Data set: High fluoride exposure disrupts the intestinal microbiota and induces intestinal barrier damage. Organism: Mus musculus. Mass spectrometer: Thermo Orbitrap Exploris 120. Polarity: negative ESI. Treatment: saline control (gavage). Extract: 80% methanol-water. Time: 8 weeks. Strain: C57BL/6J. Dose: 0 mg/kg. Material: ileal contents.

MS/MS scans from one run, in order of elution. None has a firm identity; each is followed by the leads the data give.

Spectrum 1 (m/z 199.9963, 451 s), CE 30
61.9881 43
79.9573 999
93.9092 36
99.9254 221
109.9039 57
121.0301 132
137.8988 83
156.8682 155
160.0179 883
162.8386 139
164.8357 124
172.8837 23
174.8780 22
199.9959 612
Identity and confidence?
Reads as inorganic or metal-containing ion. Confidence 0.80. The spectrum may be mixed.

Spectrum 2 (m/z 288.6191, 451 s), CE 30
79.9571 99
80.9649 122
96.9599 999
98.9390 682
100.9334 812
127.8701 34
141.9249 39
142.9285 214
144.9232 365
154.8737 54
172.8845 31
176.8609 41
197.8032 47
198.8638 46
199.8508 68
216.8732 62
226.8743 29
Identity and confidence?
Reads as inorganic or metal-containing ion. Confidence 0.80.

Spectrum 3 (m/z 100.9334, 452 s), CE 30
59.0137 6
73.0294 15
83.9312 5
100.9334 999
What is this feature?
Reads as inorganic or metal-containing ion. This scan alone may not settle the call. Confidence 0.78.

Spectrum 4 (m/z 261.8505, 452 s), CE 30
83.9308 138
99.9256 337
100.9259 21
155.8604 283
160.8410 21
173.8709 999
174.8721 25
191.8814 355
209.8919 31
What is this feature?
Reads as inorganic or metal-containing ion. Confidence 0.80.

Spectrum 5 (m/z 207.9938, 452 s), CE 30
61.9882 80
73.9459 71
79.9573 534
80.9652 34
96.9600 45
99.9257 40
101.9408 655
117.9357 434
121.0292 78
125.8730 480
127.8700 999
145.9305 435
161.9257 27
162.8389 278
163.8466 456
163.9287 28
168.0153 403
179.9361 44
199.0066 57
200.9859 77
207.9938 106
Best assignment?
Reads as inorganic or metal-containing ion. Confidence 0.80. The spectrum may be mixed.

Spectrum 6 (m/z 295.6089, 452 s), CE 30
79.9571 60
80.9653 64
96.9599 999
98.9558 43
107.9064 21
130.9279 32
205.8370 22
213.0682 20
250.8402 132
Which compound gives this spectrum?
Reads as inorganic or metal-containing ion. Confidence 0.80.

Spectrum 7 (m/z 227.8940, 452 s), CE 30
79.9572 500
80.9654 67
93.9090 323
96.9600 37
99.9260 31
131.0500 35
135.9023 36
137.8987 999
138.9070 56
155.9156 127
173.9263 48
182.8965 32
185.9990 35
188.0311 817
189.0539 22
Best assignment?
Reads as inorganic or metal-containing ion. Confidence 0.80. The spectrum may be mixed.

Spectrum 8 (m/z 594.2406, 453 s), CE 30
514.2832 999 C26H44NO7S- loss of SO3
515.2885 60
What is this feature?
Likely formula C26H45NO10S2 ([M-H]-, ion C26H44NO10S2-). Confidence 0.89.
Candidates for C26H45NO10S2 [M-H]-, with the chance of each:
CC(CCC(=O)NCCS(=O)(=O)O)C1CCC2C3C(OS(=O)(=O)O)CC4CC(O)CCC4(C)C3CC(O)C12C (12%)
CC(CCC(=O)NCCS(=O)(=O)O)C1CCC2C3C(OS(=O)(=O)O)C(O)C4CC(O)CCC4(C)C3CCC12C (10%)
3-Sulfocholyltaurine, CC(CCC(=O)NCCS(=O)(=O)O)C1CCC2C3C(O)CC4CC(OS(=O)(=O)O)CCC4(C)C3CC(O)C12C (10%)
not listed (68%)
